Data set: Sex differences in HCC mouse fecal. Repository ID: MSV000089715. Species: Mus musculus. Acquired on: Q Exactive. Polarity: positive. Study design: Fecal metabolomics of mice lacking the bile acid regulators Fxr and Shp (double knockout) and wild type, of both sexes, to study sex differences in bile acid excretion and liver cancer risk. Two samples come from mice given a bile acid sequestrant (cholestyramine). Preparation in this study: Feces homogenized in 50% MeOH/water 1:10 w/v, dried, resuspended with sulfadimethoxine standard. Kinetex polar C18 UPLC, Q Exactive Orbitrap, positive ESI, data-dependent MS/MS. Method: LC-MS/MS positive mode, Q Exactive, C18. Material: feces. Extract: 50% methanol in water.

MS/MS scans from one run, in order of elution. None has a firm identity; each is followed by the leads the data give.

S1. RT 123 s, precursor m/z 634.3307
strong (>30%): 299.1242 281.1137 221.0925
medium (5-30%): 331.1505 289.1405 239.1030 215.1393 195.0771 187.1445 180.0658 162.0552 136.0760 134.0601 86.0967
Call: Tentative composition C27H48N5O12+.
Peak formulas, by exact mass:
  86.0967 C5H12N+
  134.0601 C8H8NO+
  136.0760 C8H10NO+
  162.0552 C9H8NO2+
  180.0658 C9H10NO3+
  187.1445 C9H19N2O2+
  195.0771 C9H11N2O3+
  215.1393 C10H19N2O3+
  221.0925 C11H13N2O3+
  239.1030 C11H15N2O4+
  281.1137 C13H17N2O5+
  289.1405 C12H21N2O6+
  299.1242 C13H19N2O6+
  331.1505 C14H23N2O7+

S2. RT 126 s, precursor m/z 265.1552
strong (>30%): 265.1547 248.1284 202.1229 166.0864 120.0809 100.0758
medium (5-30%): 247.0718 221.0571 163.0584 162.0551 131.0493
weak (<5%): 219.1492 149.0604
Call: Tentatively 2-(5-aminopentanoylamino)-3-phenylpropanoic acid, NCCCCC(=O)NC(Cc1ccccc1)C(=O)O (C14H20N2O3, [M+H]+).
Peak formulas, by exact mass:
  100.0758 C5H10NO+ (C9H11NO2 lost)
  120.0809 C8H10N+ (C6H11NO3 lost)
  131.0493 C9H7O+ (C5H14N2O2 lost)
  149.0604 C9H9O2+ (C5H12N2O lost)
  162.0551 C9H8NO2+ (C5H13NO lost)
  166.0864 C9H12NO2+ (C5H9NO lost)
  202.1229 C13H16NO+ (CH5NO2 lost)
  219.1492 C13H19N2O+ (CH2O2 lost)
  248.1284 C14H18NO3+ (NH3 lost)
  265.1547 precursor
Chance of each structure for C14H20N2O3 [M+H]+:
  2-(5-aminopentanoylamino)-3-phenylpropanoic acid, NCCCCC(=O)NC(Cc1ccccc1)C(=O)O, p=58%
  not listed, p=42%

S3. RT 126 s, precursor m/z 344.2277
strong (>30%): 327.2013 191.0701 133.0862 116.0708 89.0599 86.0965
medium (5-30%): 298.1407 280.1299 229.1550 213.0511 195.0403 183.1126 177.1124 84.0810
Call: Tentative composition C14H34NO8+.
Peak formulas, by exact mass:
  89.0599 C4H9O2+
  133.0862 C6H13O3+
  177.1124 C8H17O4+ (C6H17NO4 lost)
  327.2013 C14H31O8+ (NH3 lost)

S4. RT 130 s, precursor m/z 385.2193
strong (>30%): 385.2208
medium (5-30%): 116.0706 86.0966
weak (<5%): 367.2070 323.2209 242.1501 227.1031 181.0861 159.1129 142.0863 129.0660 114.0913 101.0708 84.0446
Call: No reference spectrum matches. Formula candidates: C16H29N6O5+ (86% of fragment height). If right, neutral C16H28N6O5, [M+H]+. If C16H29N6O5+: assigned ions: 242.1501 C11H20N3O3+, 227.1031 C10H15N2O4+, 181.0861 C10H13O3+, 159.1129 C7H15N2O2+, 142.0863 C7H12NO2+, 129.0660 C5H9N2O2+, 116.0706 C5H10NO2+, 114.0913 C6H12NO+, 101.0708 C4H9N2O+, 86.0966 C5H12N+, 84.0446 C4H6NO+.

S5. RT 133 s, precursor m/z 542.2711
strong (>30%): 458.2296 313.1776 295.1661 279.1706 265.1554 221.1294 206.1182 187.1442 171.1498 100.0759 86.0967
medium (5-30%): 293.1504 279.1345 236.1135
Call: Ion C25H40N3O10+, likely [M+H]+ of C25H39N3O10; structure open.
Peak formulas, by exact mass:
  86.0967 C5H12N+
  100.0759 C5H10NO+
  171.1498 C9H19N2O+
  187.1442 C9H19N2O2+
  206.1182 C12H16NO2+
  221.1294 C12H17N2O2+
  236.1135 C9H18NO6+
  265.1554 C14H21N2O3+
  279.1345 C14H19N2O4+
  279.1706 C15H23N2O3+
  293.1504 C15H21N2O4+
  295.1661 C15H23N2O4+
  458.2296 C24H32N3O6+ (CH8O4 lost)
Chance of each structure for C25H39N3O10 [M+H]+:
  CC(C)CC(NC(=O)C(NCC(=O)C(O)C(O)C(O)CO)C(C)O)C(=O)NC(Cc1ccccc1)C(=O)O (in silico), p=16%
  CCC(C)C(NC(=O)C(NCC(=O)C(O)C(O)C(O)CO)C(C)O)C(=O)NC(Cc1ccccc1)C(=O)O (in silico), p=3%
  not listed, p=81%

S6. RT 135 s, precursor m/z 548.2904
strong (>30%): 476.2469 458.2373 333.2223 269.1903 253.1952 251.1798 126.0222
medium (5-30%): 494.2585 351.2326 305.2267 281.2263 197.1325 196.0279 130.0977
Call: Tentative composition C26H46NO9S+.
Peak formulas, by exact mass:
  126.0222 C2H8NO3S+
  196.0279 C5H10NO5S+
  197.1325 C15H17+
  251.1798 C19H23+
  253.1952 C19H25+
  269.1903 C19H25O+
  281.2263 C21H29+
  305.2267 C23H29+
  333.2223 C24H29O+
  351.2326 C24H31O2+ (C2H15NO7S lost)
  476.2469 C26H38NO5S+ (H8O4 lost)
  494.2585 C26H40NO6S+ (3 H2O lost)

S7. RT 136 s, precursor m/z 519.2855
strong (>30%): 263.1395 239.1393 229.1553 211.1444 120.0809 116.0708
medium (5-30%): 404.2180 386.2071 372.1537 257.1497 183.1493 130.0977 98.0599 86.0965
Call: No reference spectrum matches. No formula scored well. Small ions: 130.0977 C5H12N3O+, 120.0809 C8H10N+, 116.0708 C5H10NO2+, 98.0599 C5H8NO+, 86.0965 C5H12N+. Commonly read as 120.0809 (phenylalanine immonium), 86.0965 (leucine or isoleucine immonium), though other structures fit.

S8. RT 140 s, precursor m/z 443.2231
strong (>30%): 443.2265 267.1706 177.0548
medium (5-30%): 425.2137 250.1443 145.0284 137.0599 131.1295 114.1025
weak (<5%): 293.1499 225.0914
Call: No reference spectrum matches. No formula scored well. Small ions: 131.1295 C5H15N4+, 114.1025 C5H12N3+.

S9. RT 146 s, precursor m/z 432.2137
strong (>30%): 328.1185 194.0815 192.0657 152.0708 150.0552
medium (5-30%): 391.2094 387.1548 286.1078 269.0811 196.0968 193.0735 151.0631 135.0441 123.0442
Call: Tentative composition C22H30N3O6+.
Peak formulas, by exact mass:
  123.0442 C7H7O2+
  135.0441 C8H7O2+
  150.0552 C8H8NO2+
  152.0708 C8H10NO2+
  192.0657 C10H10NO3+
  193.0735 C10H11NO3+•
  194.0815 C10H12NO3+
  196.0968 C10H14NO3+
  269.0811 C16H13O4+ (C6H17N3O2 lost)
  286.1078 C16H16NO4+ (C6H14N2O2 lost)
  328.1185 C18H18NO5+ (C4H12N2O lost)
  387.1548 C20H23N2O6+ (C2H7N lost)
  391.2094 C20H29N3O5+•

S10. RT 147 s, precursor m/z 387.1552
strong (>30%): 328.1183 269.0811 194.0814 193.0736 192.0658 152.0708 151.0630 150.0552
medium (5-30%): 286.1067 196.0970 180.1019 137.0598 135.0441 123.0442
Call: [M+H]+ of C20H22N2O6; a weak lead is N-Acetyldopamine dimer-3, CC(=O)NCCc1ccc2c(c1)OC(NC(C)=O)C(c1ccc(O)c(O)c1)O2 or something close to it.
Peak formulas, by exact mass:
  123.0442 C7H7O2+
  135.0441 C8H7O2+
  137.0598 C8H9O2+
  150.0552 C8H8NO2+
  151.0630 C8H9NO2+•
  152.0708 C8H10NO2+
  180.1019 C10H14NO2+
  192.0658 C10H10NO3+ (C10H13NO3 lost)
  193.0736 C10H11NO3+•
  194.0814 C10H12NO3+ (C10H11NO3 lost)
  196.0970 C10H14NO3+ (C10H9NO3 lost)
  269.0811 C16H13O4+ (C4H10N2O2 lost)
  286.1067 C16H16NO4+ (C4H7NO2 lost)
  328.1183 C18H18NO5+ (C2H5NO lost)
Chance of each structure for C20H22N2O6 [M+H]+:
  N-Acetyldopamine dimer-3, CC(=O)NCCc1ccc2c(c1)OC(NC(C)=O)C(c1ccc(O)c(O)c1)O2, p=38%
  N-Acetyldopamine dimer-1, CC(=O)NCCc1ccc2c(c1)OC(c1ccc(O)c(O)c1)C(NC(C)=O)O2, p=35%
  not listed, p=27%

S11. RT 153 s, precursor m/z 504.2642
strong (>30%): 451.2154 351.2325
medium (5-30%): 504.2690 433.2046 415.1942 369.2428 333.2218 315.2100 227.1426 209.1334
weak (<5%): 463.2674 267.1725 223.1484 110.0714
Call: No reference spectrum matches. No formula scored well.

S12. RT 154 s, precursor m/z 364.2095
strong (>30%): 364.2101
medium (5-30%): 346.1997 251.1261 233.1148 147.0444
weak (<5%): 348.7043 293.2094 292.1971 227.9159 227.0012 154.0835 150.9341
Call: Ion C18H31NNaO5+, likely [M+Na]+ of C18H31NO5; structure open.
Peak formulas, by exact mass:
  147.0444 C9H7O2+
  154.0835 C6H13NNaO2+
  233.1148 C12H18NaO3+ (C6H13NO2 lost)
  251.1261 C12H20NaO4+ (C6H11NO lost)
  293.2094 C16H30NaO3+ (C2HNO2 lost)
  346.1997 C18H29NNaO4+ (H2O lost)
  364.2101 precursor

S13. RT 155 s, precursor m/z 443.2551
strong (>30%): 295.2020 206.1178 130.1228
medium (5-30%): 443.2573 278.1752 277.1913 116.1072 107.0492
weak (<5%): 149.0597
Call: Ion C25H35N2O5+, likely [M+H]+ of C25H34N2O5; structure open.
Peak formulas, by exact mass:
  107.0492 C7H7O+
  116.1072 C6H14NO+
  130.1228 C7H16NO+
  149.0597 C9H9O2+
  206.1178 C12H16NO2+
  277.1913 C16H25N2O2+ (C9H10O3 lost)
  278.1752 C16H24NO3+ (C9H11NO2 lost)
  295.2020 C16H27N2O3+ (C9H8O2 lost)
  443.2573 precursor
Chance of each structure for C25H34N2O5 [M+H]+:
  O=C(CCc1ccc(O)cc1)NCCCN(CCCCO)C(=O)CCc1ccc(O)cc1 (in silico), p=18%
  not listed, p=82%

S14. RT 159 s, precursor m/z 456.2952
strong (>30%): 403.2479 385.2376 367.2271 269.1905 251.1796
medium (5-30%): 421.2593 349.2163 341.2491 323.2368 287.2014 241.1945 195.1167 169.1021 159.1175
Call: Ion C24H42NO7+, likely [M+NH4]+ of C24H38O7; structure open.
Peak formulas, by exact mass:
  159.1175 C12H15+
  169.1021 C13H13+
  195.1167 C15H15+
  241.1945 C18H25+
  323.2368 C23H31O+ (CH11NO6 lost)
  341.2491 C23H33O2+ (CH9NO5 lost)
  367.2271 C24H31O3+ (H11NO4 lost)
  385.2376 C24H33O4+ (H9NO3 lost)
  403.2479 C24H35O5+ (2 H2O + NH3 lost)
  421.2593 C24H37O6+ (H2O + NH3 lost)

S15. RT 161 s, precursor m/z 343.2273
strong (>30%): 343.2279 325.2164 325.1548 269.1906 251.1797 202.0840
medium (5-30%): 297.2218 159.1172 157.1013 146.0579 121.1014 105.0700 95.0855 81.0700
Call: Ion C22H31O3+, likely [M+H-2H2O]+ of C22H34O5; structure open.
Peak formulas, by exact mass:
  81.0700 C6H9+
  95.0855 C7H11+
  105.0700 C8H9+
  121.1014 C9H13+
  157.1013 C12H13+ (C10H18O3 lost)
  159.1172 C12H15+ (C10H16O3 lost)
  251.1797 C19H23+ (C3H8O3 lost)
  269.1906 C19H25O+ (C3H6O2 lost)
  297.2218 C21H29O+ (CH2O2 lost)
  325.2164 C22H29O2+ (H2O lost)
  343.2279 precursor
